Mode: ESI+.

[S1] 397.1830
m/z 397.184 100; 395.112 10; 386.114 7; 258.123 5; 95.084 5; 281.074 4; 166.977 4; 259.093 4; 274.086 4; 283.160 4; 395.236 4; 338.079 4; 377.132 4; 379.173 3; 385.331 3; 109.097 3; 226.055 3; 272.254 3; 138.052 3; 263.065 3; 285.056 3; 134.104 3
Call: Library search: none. No confident formula. Mass differences fit H2O to 379.173. Eluted at 5.2 min.

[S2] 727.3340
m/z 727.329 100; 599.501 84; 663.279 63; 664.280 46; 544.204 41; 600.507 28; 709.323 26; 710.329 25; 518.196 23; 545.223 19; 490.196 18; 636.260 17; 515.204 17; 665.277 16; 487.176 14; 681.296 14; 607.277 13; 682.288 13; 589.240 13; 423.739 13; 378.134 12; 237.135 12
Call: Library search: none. No confident formula. Mass differences fit H2O to 709.323. Eluted at 9.7 min.

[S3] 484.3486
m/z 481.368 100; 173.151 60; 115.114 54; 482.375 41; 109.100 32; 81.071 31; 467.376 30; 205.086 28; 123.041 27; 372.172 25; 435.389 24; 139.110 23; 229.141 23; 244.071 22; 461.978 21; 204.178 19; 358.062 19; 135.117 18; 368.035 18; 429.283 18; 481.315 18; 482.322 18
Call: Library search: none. No confident formula. By mass alone: 135.117 C10H15+. Eluted at 10.6 min.

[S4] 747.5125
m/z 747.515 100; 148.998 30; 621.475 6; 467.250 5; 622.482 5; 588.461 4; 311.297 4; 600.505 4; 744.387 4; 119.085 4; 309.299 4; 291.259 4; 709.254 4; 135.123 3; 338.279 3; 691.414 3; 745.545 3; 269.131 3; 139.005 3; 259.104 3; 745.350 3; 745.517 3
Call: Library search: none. No confident formula. By mass alone: 119.085 C9H11+. Eluted at 10.8 min.

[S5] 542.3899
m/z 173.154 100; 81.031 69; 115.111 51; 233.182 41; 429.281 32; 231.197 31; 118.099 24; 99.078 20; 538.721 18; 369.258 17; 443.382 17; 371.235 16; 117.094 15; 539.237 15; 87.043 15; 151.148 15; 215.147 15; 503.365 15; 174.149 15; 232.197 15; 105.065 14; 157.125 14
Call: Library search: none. No confident formula. By mass alone: 174.149 C9H20NO2+, 173.154 C10H21O2+, 151.148 C11H19+. Eluted at 11.2 min.

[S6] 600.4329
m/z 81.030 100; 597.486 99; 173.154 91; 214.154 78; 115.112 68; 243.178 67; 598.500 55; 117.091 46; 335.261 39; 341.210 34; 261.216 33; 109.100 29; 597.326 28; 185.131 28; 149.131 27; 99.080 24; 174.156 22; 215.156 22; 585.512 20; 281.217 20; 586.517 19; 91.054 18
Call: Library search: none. No confident formula. By mass alone: 117.091 C6H13O2+, 115.112 C7H15O+, 99.080 C6H11O+, 91.054 C7H7+. Commonly read as 91.054 (benzyl or tropylium), though other structures fit. Eluted at 11.7 min.

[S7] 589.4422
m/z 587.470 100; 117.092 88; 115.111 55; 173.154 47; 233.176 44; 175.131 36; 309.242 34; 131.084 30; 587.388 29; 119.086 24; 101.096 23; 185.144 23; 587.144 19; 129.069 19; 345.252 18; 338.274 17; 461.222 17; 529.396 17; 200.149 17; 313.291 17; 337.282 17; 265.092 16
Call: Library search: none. No confident formula. By mass alone: 173.154 C10H21O2+, 129.069 C10H9+, 119.086 C9H11+, 101.096 C6H13O+. Eluted at 11.8 min.

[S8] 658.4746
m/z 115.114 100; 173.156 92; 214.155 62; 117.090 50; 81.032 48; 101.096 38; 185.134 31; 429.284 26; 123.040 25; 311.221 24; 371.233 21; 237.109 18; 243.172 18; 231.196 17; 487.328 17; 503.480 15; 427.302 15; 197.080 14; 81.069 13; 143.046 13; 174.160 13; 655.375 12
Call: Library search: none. No confident formula. By mass alone: 101.096 C6H13O+, 81.069 C6H9+. Eluted at 12.2 min.

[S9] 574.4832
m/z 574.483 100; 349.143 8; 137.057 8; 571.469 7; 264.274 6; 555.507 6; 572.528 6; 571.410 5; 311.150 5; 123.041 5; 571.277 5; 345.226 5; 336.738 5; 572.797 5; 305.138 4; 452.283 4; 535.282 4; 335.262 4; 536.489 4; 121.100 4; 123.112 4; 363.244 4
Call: Ion formula probably C36H64NO4+. A better scan would help confirm this. Eluted at 12.5 min.

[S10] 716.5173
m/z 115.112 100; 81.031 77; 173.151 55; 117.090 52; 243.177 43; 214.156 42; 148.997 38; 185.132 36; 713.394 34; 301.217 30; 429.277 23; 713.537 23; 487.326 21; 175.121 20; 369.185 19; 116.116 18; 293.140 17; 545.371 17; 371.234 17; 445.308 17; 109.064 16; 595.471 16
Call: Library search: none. No confident formula. By mass alone: 115.112 C7H15O+. Eluted at 12.7 min.

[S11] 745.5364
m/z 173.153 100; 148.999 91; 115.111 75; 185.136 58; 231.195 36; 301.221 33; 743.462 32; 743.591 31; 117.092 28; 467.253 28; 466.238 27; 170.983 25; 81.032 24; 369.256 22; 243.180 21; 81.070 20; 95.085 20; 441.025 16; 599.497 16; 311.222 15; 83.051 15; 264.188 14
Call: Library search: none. No confident formula. By mass alone: 95.085 C7H11+, 81.070 C6H9+. Eluted at 13.0 min.

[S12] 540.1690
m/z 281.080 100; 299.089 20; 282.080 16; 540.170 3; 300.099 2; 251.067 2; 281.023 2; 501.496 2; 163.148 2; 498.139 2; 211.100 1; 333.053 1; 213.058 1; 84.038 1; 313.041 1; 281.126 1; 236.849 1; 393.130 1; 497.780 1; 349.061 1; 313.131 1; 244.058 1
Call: Ion formula probably C30H28NaO8+. What was isolated is the M+1 isotope of that ion. Estimated probability 0.75. Eluted at 15.0 min.

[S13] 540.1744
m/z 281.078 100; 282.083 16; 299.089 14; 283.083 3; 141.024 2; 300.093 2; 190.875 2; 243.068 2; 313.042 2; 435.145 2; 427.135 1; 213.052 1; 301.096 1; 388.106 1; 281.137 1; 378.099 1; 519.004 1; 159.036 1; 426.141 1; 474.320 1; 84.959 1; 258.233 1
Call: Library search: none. Ranked ion formulas (unconfirmed): C28H27N3NaO7+, score 0.12. Eluted at 15.0 min.

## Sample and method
Sample origin: Citrus sinensis
MS platform: maXis 4G
Preparation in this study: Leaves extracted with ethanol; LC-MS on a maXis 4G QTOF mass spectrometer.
Method: maXis 4G LC-MS
Material: leaf
Extract: ethanol
Title: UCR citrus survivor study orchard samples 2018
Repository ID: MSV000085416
